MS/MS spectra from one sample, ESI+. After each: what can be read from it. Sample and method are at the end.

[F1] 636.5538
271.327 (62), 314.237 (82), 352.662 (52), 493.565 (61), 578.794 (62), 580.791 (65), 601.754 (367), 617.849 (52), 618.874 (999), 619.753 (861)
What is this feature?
Ion formula probably C39H74NO5+. A better scan would help confirm this. Elutes at 3695 s.

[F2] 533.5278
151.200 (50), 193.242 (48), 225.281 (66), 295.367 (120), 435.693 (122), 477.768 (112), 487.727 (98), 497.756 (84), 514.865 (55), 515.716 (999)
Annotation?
Ion formula C36H69O2+; adduct and structure open. A better scan would help confirm this. Much of the strong signal is not assigned to this ion. Elutes at 3705 s.

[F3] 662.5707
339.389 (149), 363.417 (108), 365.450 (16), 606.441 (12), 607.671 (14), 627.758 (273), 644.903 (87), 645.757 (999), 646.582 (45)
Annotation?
Ion formula C41H76NO5+; adduct and structure open. A better scan would help confirm this. Much of the strong signal is not assigned to this ion. Elutes at 3678 s.

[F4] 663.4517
439.202 (105, C26H32O4P+), 495.265 (926, C30H40O4P+), 551.328 (999, C34H48O4P+), 607.390 (691, C38H56O4P+ (loss of C4H8)), 663.453 (256, precursor)
Best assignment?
[M+H]+ of C42H63O4P, probably Tris(2,4-di-tert-butylphenyl)phosphate, CC(C)(C)c1ccc(OP(=O)(Oc2ccc(C(C)(C)C)cc2C(C)(C)C)Oc2ccc(C(C)(C)C)cc2C(C)(C)C)c(C(C)(C)C)c1. Likely class: Organic phosphoric acids and derivatives. Elutes at 3672 s.
Ranked candidates for C42H63O4P [M+H]+: Tris(2,4-di-tert-butylphenyl)phosphate, CC(C)(C)c1ccc(OP(=O)(Oc2ccc(C(C)(C)C)cc2C(C)(C)C)Oc2ccc(C(C)(C)C)cc2C(C)(C)C)c(C(C)(C)C)c1, p=0.80; tris(3,5-ditert-butylphenyl) phosphate, CC(C)(C)c1cc(OP(=O)(Oc2cc(C(C)(C)C)cc(C(C)(C)C)c2)Oc2cc(C(C)(C)C)cc(C(C)(C)C)c2)cc(C(C)(C)C)c1, p=0.04; other, p=0.16

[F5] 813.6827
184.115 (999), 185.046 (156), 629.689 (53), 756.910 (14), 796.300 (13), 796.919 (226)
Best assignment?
Ion formula probably C47H94N2O6P+. Much of the strong signal is not assigned to this ion. Elutes at 3721 s.

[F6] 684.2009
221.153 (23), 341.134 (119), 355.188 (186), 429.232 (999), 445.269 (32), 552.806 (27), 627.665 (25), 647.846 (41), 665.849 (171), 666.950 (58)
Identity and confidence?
Likely siloxane background ion. A better scan would help confirm this. Elutes at 3703 s.

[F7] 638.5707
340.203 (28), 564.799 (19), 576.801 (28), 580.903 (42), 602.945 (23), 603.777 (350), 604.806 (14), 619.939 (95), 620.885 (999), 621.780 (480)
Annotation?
Ion formula C39H76NO5+; adduct and structure open. A better scan would help confirm this. Much of the strong signal is not assigned to this ion. Elutes at 3718 s.

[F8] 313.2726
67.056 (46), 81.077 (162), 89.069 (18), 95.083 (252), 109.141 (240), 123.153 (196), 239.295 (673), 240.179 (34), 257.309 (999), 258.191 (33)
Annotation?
Ion formula C19H37O3+; adduct and structure open. A better scan would help confirm this. Much of the strong signal is not assigned to this ion. Elutes at 3696 s.

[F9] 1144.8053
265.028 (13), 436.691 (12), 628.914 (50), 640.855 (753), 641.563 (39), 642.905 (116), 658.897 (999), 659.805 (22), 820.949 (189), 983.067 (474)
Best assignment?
Ion formula probably C62H114NO17+. A better scan would help confirm this. Much of the strong signal is not assigned to this ion. Elutes at 3722 s.

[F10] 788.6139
184.108 (999, C6H19NO3P+), 185.003 (41), 504.505 (14), 524.542 (10), 603.717 (160), 646.865 (16), 647.782 (36), 730.831 (235), 769.969 (24), 770.959 (32)
What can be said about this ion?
Ion C44H87NO8P+, likely [M+H]+ of C44H86NO8P; structure open. Elutes at 3672 s.

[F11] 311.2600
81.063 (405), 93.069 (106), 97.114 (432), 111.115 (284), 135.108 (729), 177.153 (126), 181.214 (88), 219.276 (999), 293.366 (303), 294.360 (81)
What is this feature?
Ion formula probably C19H35O3+. A better scan would help confirm this. Elutes at 3704 s.

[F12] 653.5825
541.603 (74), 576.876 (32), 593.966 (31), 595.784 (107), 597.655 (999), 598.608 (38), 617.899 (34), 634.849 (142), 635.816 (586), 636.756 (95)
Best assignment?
Likely inorganic or metal-containing ion. A better scan would help confirm this. Elutes at 3711 s.

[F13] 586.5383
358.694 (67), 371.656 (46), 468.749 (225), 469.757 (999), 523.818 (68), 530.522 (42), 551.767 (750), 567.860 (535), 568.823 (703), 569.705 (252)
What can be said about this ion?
Ion formula probably C35H72NO5+. A better scan would help confirm this. Much of the strong signal is not assigned to this ion. Elutes at 3694 s.

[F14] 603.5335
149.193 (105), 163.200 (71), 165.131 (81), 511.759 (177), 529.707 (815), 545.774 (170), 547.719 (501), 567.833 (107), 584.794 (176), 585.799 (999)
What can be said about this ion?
Ion formula C39H71O4+; adduct and structure open. A better scan would help confirm this. Elutes at 3720 s.

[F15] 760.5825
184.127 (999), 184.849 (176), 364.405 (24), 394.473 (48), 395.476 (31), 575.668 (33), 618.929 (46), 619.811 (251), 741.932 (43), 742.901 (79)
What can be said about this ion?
Ion formula probably C42H83NO8P+. A better scan would help confirm this. Much of the strong signal is not assigned to this ion. Elutes at 3706 s.

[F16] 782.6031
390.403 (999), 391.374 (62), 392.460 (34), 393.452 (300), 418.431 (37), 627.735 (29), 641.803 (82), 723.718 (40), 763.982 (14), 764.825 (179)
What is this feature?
Ion formula probably C45H85NO7P+. A better scan would help confirm this. Much of the strong signal is not assigned to this ion. Elutes at 3699 s.

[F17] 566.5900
211.206 (7), 239.237 (10), 267.268 (291, C18H35O+), 282.279 (7), 296.332 (7), 300.326 (18, C19H42NO+), 310.310 (12, C20H40NO+), 537.580 (21), 548.577 (71, C37H74NO+ (loss of H2O)), 566.586 (999, precursor)
What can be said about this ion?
Ion formula probably C37H76NO2+. A better scan would help confirm this. Elutes at 3716 s.

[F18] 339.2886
95.086 (330, C7H11+), 97.101 (268, C7H13+), 107.086 (94, C8H11+), 109.101 (213, C8H13+), 111.117 (98, C8H15+), 121.101 (231, C9H13+), 135.117 (209, C10H15+), 149.132 (115, C11H17+), 265.252 (105, C18H33O+ (loss of C3H6O2)), 339.289 (999, precursor)
Best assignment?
Ion C21H39O3+, likely [M+H-H2O]+ of C21H40O4; structure open. Elutes at 3710 s.

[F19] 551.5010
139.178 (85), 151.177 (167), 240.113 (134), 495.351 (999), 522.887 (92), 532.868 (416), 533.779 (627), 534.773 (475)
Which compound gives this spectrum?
Ion formula C35H67O4+; adduct and structure open. A better scan would help confirm this. Elutes at 3694 s.

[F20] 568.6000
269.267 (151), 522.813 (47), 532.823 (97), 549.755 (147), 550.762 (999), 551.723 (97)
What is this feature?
Ion formula probably C37H78NO2+. A better scan would help confirm this. Elutes at 3675 s.

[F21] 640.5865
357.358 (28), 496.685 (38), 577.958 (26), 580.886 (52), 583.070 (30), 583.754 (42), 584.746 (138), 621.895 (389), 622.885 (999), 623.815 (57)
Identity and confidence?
Ion formula probably C39H78NO5+. Elutes at 3714 s.

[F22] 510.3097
132.081 (103, C9H10N+), 136.039 (23, C7H6NO2+), 248.164 (203, C15H22NO2+), 300.326 (12), 354.371 (5), 398.186 (28, C25H24N3O2+), 492.510 (8), 510.310 (999, precursor)
What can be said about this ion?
[M+H]+ of C33H39N3O2, probably Cyasorb, CCCCCCCCOc1ccc(-c2nc(-c3ccc(C)cc3C)nc(-c3ccc(C)cc3C)n2)c(O)c1. Elutes at 3697 s.
Ranked candidates for C33H39N3O2 [M+H]+: Cyasorb, CCCCCCCCOc1ccc(-c2nc(-c3ccc(C)cc3C)nc(-c3ccc(C)cc3C)n2)c(O)c1, p=0.82; CCCCC(CC)COc1ccc(-c2nc(-c3ccc(C)cc3C)nc(-c3ccc(C)cc3C)n2)c(O)c1, p=0.03; other, p=0.15

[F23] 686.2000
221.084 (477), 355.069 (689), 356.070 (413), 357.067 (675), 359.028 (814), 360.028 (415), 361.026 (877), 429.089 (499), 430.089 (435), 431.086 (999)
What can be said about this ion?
Likely siloxane background ion. Elutes at 3708 s.

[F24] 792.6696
184.073 (16), 252.268 (118, C17H34N+), 264.268 (999, C18H34N+), 282.279 (116, C18H36NO+), 292.300 (21), 600.607 (18), 612.607 (27), 614.623 (46, C42H80NO+), 630.618 (31), 792.669 (12, precursor)
What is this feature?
Likely the lipid HexCer 42:2;O2 (C48H91NO8, [M+H-H2O]+). Elutes at 3711 s.

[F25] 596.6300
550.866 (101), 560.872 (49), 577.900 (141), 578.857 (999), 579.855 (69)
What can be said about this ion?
Likely inorganic or metal-containing ion. Elutes at 3725 s.

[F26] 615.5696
95.086 (749, C7H11+), 109.101 (733, C8H13+), 121.101 (625, C9H13+), 250.253 (477), 262.253 (419), 264.268 (999), 265.272 (487), 279.268 (766, C19H35O+), 442.453 (407, C32H58+•), 596.627 (506)
Which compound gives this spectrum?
Ion formula probably C41H75O3+. Elutes at 3698 s.
Ranked candidates for C41H74O3 [M+H]+: CCCCCC=CCC=CCCCCCCCCC1(CCCCCCCCC=CCC=CCCCCC)OCC(CCO)O1, p=0.38; other, p=0.62

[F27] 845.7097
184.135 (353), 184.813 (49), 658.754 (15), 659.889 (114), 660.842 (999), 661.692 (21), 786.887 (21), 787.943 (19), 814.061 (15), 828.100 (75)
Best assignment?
Ion formula probably C48H98N2O7P+. A better scan would help confirm this. Much of the strong signal is not assigned to this ion. Elutes at 3682 s.

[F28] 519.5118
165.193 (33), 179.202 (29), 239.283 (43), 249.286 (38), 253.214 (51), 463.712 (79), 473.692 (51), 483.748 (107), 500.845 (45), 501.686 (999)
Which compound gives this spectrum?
Ion formula probably C35H67O2+. A better scan would help confirm this. Much of the strong signal is not assigned to this ion. Elutes at 3670 s.

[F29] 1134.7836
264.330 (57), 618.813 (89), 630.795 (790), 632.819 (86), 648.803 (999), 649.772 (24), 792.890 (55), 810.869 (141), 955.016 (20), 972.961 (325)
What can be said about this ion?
Ion formula C60H112NO18+; adduct and structure open. A better scan would help confirm this. Elutes at 3701 s.

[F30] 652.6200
95.086 (112, C7H11+), 97.101 (95, C7H13+), 252.268 (98, C17H34N+), 264.268 (676, C18H34N+), 265.252 (230, C18H33O+), 282.279 (999, C18H36NO+), 300.290 (890, C18H38NO2+), 318.300 (321, C18H40NO3+), 616.601 (249, C41H78NO2+ (loss of 2 H2O)), 634.611 (847, C41H80NO3+ (loss of H2O))
What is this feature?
Tentatively the lipid Cer 41:1;O3 (C41H81NO4, [M+H]+). Elutes at 3725 s.

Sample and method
Organism or sample type: Homo sapiens
MS platform: LTQ Orbitrap Velos
Material: primary human airway epithelial cells
Time: 48 h
Method: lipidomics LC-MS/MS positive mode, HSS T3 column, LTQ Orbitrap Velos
Treatment: icMERS-CoV infection
Title: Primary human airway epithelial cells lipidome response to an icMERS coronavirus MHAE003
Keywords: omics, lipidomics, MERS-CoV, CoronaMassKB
